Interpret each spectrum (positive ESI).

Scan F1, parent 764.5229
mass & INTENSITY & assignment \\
107.0849 & 10 & C8H11+ \\
117.0682 & 8 & C9H9+ \\
119.0858 & 14 & C9H11+ \\
131.0845 & 9 & C10H11+ \\
133.1028 & 9 &  \\
159.1142 & 12 &  \\
183.1069 & 9 &  \\
184.0713 & 97 & C5H15NO4P+ \\
185.0691 & 16 &  \\
239.2360 & 21 & C16H31O+ \\
240.2375 & 9 &  \\
282.2739 & 13 &  \\
313.2764 & 15 &  \\
354.2779 & 19 &  \\
623.4996 & 100 &  \\
624.4348 & 12 & C35H63NO6P+ (loss of C8H12O2) \\
624.5066 & 83 & C37H71NO4P+ (loss of C6H4O4) \\
625.5084 & 17 &  \\
ID: Composition C43H75NO8P+; not identified further. Class: Glycerophospholipids. Confidence 0.99. Observed at 9.2 min.

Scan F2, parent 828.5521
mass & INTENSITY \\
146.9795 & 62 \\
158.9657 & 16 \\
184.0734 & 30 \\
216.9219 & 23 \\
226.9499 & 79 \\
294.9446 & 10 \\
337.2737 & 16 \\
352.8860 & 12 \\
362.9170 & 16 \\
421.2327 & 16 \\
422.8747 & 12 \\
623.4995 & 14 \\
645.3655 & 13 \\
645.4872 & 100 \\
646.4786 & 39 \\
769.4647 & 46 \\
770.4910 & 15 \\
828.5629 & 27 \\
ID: Composition C46H80NNaO8P+; not identified further. This scan alone may not settle the call. Observed at 10.3 min.

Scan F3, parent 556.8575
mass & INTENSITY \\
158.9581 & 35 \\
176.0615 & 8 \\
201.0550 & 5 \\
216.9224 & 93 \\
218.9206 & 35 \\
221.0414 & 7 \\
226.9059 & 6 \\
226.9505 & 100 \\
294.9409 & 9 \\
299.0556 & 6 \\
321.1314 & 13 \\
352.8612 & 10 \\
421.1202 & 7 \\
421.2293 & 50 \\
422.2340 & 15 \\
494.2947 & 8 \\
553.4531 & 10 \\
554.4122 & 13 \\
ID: Likely inorganic or metal-containing ion. This scan alone may not settle the call. Confidence 0.67. Observed at 9.7 min.

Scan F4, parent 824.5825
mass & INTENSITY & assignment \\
146.9835 & 34 & C4H4O4P+ \\
184.0731 & 100 &  \\
185.0738 & 8 &  \\
226.9453 & 7 &  \\
421.2262 & 7 &  \\
639.4653 & 6 &  \\
639.5053 & 7 &  \\
641.4091 & 7 & C33H63NaO8P+ (loss of C11H21NO) \\
641.5130 & 70 &  \\
642.5152 & 23 &  \\
643.4694 & 15 &  \\
645.4845 & 16 &  \\
763.4875 & 7 &  \\
765.5084 & 35 & C41H75NaO9P+ (loss of C3H9N) \\
766.5015 & 14 & C40H74NNaO9P+ (loss of C4H10) \\
767.5095 & 7 &  \\
808.5591 & 8 &  \\
824.5941 & 22 &  \\
ID: Tentative composition C44H84NNaO9P+. Confidence 0.54. Observed at 9.3 min.

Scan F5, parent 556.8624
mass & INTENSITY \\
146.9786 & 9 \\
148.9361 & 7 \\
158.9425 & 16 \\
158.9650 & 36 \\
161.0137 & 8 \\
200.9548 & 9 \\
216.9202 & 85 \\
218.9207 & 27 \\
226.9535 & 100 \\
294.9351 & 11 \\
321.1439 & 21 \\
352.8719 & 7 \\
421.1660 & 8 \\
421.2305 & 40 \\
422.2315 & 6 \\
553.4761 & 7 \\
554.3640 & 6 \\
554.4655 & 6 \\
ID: Likely inorganic or metal-containing ion. Confidence 0.80. Observed at 10.1 min.

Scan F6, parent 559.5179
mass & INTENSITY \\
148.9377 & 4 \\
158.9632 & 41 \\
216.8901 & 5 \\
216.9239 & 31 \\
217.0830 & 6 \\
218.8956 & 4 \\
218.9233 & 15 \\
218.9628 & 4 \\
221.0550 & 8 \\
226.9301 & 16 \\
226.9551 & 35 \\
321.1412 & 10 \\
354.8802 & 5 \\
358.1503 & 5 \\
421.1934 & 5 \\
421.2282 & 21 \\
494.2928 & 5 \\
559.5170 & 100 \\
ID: Likely inorganic or metal-containing ion. This scan alone may not settle the call. Confidence 0.77. Observed at 9.9 min.

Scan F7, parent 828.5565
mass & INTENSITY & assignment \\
146.9817 & 100 & C2H5NaO4P+ \\
158.9666 & 12 &  \\
164.9910 & 9 & C2H7NaO5P+ \\
184.0737 & 63 &  \\
216.9236 & 17 &  \\
226.9505 & 35 &  \\
337.2635 & 11 &  \\
352.8944 & 18 &  \\
421.2209 & 9 &  \\
623.4992 & 16 &  \\
624.4705 & 9 &  \\
645.4881 & 92 &  \\
646.4930 & 45 &  \\
647.4790 & 9 &  \\
769.4758 & 46 & C43H71NaO8P+ (loss of C3H9N) \\
770.4474 & 16 &  \\
770.4869 & 21 &  \\
828.5508 & 33 & C46H80NNaO8P+ precursor \\
ID: Composition C46H80NNaO8P+; not identified further. This scan alone may not settle the call. Confidence 0.91. Observed at 9.6 min.

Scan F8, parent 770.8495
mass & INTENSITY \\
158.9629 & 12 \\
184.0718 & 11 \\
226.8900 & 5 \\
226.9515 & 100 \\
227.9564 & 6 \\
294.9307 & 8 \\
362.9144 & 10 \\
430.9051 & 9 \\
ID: Likely salt cluster ion: C11H7O18F6Na10+. Confidence 0.90. Observed at 10.2 min.

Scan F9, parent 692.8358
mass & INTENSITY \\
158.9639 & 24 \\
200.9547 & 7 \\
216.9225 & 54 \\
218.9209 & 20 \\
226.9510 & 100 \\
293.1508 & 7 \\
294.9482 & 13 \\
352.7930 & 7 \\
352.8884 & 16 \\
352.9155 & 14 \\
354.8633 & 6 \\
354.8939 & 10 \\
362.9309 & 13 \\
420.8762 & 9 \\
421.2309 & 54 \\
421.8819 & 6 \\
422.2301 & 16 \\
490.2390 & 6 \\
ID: Likely inorganic or metal-containing ion. Confidence 0.80. Observed at 10.1 min.

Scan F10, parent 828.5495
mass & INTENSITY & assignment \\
146.9832 & 58 &  \\
158.9622 & 7 &  \\
184.0720 & 35 &  \\
216.9184 & 17 &  \\
226.9520 & 48 &  \\
337.2683 & 11 &  \\
352.8961 & 9 &  \\
465.2343 & 7 & C23H39NaO6P+ \\
489.2178 & 8 &  \\
489.2521 & 7 &  \\
623.4991 & 13 &  \\
645.4843 & 100 &  \\
646.4882 & 42 &  \\
647.5021 & 11 &  \\
769.4808 & 44 & C43H71NaO8P+ (loss of C3H9N) \\
770.4846 & 22 &  \\
771.4664 & 9 &  \\
828.5509 & 32 & C46H80NNaO8P+ precursor \\
ID: Composition C46H80NNaO8P+; not identified further. Class: Glycerophospholipids. Confidence 0.98. Observed at 9.7 min.

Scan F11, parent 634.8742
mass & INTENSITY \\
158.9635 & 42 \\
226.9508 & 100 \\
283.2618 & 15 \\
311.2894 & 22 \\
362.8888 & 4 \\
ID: Likely inorganic or metal-containing ion. Confidence 0.80. Observed at 10.0 min.

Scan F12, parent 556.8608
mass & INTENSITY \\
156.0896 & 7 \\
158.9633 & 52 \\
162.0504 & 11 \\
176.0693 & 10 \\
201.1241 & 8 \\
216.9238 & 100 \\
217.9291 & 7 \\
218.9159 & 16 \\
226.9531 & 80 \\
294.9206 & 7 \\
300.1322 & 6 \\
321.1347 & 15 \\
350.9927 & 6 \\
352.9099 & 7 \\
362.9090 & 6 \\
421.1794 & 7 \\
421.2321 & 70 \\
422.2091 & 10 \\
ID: Likely inorganic or metal-containing ion. Confidence 0.80. Observed at 9.6 min.

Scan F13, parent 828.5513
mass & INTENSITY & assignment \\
146.9816 & 100 & C2H5NaO4P+ \\
158.9626 & 9 &  \\
184.0728 & 61 &  \\
216.9226 & 26 &  \\
226.9496 & 60 &  \\
337.2762 & 13 &  \\
352.8946 & 12 &  \\
420.8734 & 10 &  \\
489.2391 & 9 &  \\
623.5141 & 12 &  \\
643.4572 & 9 &  \\
645.4869 & 81 &  \\
646.4827 & 45 &  \\
647.4943 & 15 &  \\
769.4672 & 43 &  \\
770.4351 & 9 &  \\
770.4853 & 21 &  \\
828.5559 & 41 & C46H80NNaO8P+ precursor \\
ID: A weak lead: PC 38:6, C46H80NO8P, [M+Na]+. This ion alone may not settle the call. Confidence 0.68. Observed at 9.8 min.

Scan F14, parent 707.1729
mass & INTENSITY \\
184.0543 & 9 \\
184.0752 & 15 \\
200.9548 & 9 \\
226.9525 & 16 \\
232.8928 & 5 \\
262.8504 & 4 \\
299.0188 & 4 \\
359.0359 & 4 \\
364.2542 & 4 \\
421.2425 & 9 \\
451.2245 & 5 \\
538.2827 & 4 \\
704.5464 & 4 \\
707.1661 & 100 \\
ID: Likely siloxane background ion. This scan alone may not settle the call. Confidence 0.90. Observed at 8.6 min.

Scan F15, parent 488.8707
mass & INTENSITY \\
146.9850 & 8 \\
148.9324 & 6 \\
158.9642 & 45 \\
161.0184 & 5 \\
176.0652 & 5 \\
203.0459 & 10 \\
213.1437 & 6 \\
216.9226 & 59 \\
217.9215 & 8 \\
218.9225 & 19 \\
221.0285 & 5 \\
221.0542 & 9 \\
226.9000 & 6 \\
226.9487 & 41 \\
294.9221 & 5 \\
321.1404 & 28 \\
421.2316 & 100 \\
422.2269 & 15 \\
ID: Likely inorganic or metal-containing ion. This scan alone may not settle the call. Confidence 0.78. Observed at 9.6 min.

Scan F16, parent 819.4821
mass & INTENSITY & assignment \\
135.0028 & 8 &  \\
146.9811 & 8 &  \\
158.9631 & 7 &  \\
184.0728 & 15 &  \\
216.9256 & 10 &  \\
221.0527 & 8 &  \\
226.9234 & 4 & C3O10P+ \\
226.9535 & 17 &  \\
270.9806 & 13 &  \\
321.1088 & 6 &  \\
321.1417 & 14 &  \\
421.1256 & 5 &  \\
421.2304 & 100 &  \\
422.2366 & 31 &  \\
423.2469 & 5 &  \\
753.5350 & 5 &  \\
ID: Tentative composition C36H78NaO14P2+. Confidence 0.74. Observed at 10.2 min.
Ranked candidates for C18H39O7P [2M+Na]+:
Tri(butoxyethyl)phosphate, CCCCOCCOP(=O)(OCCOCCCC)OCCOCCCC, p=30%
something else, p=70%

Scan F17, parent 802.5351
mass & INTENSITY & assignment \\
135.0009 & 8 &  \\
146.9806 & 49 &  \\
158.9668 & 8 &  \\
164.9894 & 8 &  \\
184.0716 & 100 & C5H15NO4P+ \\
200.9542 & 10 &  \\
226.9528 & 35 &  \\
313.2662 & 7 &  \\
362.9327 & 6 &  \\
487.2249 & 6 & C27H36O6P+ \\
597.4841 & 6 &  \\
619.4675 & 59 &  \\
620.4669 & 24 &  \\
621.4863 & 9 &  \\
743.4616 & 28 & C43H68O8P+ (loss of C3H9N) \\
744.4620 & 20 & C42H67NO8P+ (loss of C4H10) \\
745.4822 & 6 & C43H70O8P+ (loss of C3H7N) \\
746.4644 & 6 &  \\
ID: Probably PC 38:8, C46H76NO8P, as [M+H]+. Confidence 0.71. Observed at 10.4 min.

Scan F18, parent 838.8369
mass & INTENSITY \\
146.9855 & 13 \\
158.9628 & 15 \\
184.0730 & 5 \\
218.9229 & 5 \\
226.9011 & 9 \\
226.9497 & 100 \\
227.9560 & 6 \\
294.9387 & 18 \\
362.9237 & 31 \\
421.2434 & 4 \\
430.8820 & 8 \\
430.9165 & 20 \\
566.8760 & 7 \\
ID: Likely salt cluster ion: C12H8O20F6Na11+. Confidence 0.89. Observed at 10.3 min.

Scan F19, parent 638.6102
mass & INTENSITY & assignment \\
164.9209 & 9 &  \\
218.9199 & 6 &  \\
226.9472 & 15 &  \\
283.2634 & 82 & C18H35O2+ \\
284.2629 & 18 &  \\
311.2101 & 5 &  \\
311.2928 & 100 & C20H39O2+ \\
312.2920 & 20 & C19H38NO2+ \\
638.6123 & 24 & C40H80NO4+ precursor \\
ID: Tentative composition C40H80NO4+. Confidence 0.85. Observed at 9.5 min.

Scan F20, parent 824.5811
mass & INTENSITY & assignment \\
146.9816 & 23 & C2H5NaO4P+ \\
184.0730 & 100 &  \\
185.0767 & 5 &  \\
621.4881 & 4 &  \\
640.6092 & 5 &  \\
641.5096 & 45 &  \\
642.5168 & 17 &  \\
643.4725 & 21 &  \\
644.4785 & 7 &  \\
764.5857 & 6 &  \\
765.5034 & 24 & C41H75NaO9P+ (loss of C3H9N) \\
766.5090 & 11 &  \\
767.4667 & 11 &  \\
768.4711 & 4 &  \\
824.5724 & 17 & C44H84NNaO9P+ precursor \\
ID: Tentative composition C44H84NNaO9P+. Confidence 0.54. Observed at 8.8 min.

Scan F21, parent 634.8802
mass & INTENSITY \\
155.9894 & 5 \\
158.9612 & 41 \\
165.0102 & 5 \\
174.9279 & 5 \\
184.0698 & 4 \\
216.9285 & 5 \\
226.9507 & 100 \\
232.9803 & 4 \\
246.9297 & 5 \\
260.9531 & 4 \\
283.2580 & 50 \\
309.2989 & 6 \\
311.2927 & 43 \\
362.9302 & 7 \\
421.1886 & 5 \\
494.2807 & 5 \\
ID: Likely inorganic or metal-containing ion. Confidence 0.80. Observed at 9.8 min.

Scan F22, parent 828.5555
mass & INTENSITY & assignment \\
146.9818 & 97 & C2H5NaO4P+ \\
164.9916 & 14 & C2H7NaO5P+ \\
184.0722 & 45 &  \\
216.9265 & 28 &  \\
226.9511 & 61 &  \\
352.8943 & 11 &  \\
362.9207 & 8 &  \\
420.8693 & 8 &  \\
421.2304 & 11 &  \\
623.4993 & 12 &  \\
624.5030 & 11 &  \\
641.5083 & 8 &  \\
645.4097 & 14 &  \\
645.4771 & 100 &  \\
646.4856 & 39 &  \\
769.4847 & 34 & C43H71NaO8P+ (loss of C3H9N) \\
770.4896 & 23 &  \\
828.5499 & 26 & C46H80NNaO8P+ precursor \\
ID: Tentative composition C46H80NNaO8P+. This ion alone may not settle the call. Confidence 0.63. Observed at 9.8 min.

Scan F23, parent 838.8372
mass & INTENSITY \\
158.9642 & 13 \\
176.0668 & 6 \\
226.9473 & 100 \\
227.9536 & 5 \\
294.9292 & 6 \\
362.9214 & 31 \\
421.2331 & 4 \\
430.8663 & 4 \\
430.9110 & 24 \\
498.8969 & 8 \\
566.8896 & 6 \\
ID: Likely salt cluster ion: C12H8O20F6Na11+. Confidence 0.89. Observed at 10.4 min.

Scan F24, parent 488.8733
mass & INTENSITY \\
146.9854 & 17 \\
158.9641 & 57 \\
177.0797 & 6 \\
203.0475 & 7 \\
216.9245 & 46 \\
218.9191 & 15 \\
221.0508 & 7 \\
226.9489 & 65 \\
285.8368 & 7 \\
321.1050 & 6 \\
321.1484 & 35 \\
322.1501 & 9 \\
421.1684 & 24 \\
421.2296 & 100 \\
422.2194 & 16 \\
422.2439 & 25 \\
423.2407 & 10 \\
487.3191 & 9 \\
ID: Likely inorganic or metal-containing ion. Confidence 0.80. Observed at 9.7 min.

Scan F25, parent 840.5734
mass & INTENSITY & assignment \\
146.9818 & 18 &  \\
184.0732 & 100 & C5H15NO4P+ \\
185.0732 & 5 &  \\
304.0936 & 14 &  \\
388.1830 & 6 &  \\
421.2339 & 5 &  \\
569.4181 & 18 &  \\
570.4304 & 7 &  \\
639.4969 & 10 &  \\
657.5037 & 21 &  \\
658.5108 & 8 &  \\
661.4807 & 5 &  \\
693.4040 & 18 &  \\
694.4090 & 10 &  \\
752.4875 & 19 & C41H71NO9P+ (loss of C5H12O) \\
753.4852 & 7 &  \\
781.4824 & 7 &  \\
840.5738 & 8 & C46H83NO10P+ precursor \\
ID: A weak lead: PC 38:5;O2, C46H82NO10P, [M+H]+. Confidence 0.69. Observed at 8.7 min.

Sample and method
Source given for the study: animalia
Acquired on: maXis
Preparation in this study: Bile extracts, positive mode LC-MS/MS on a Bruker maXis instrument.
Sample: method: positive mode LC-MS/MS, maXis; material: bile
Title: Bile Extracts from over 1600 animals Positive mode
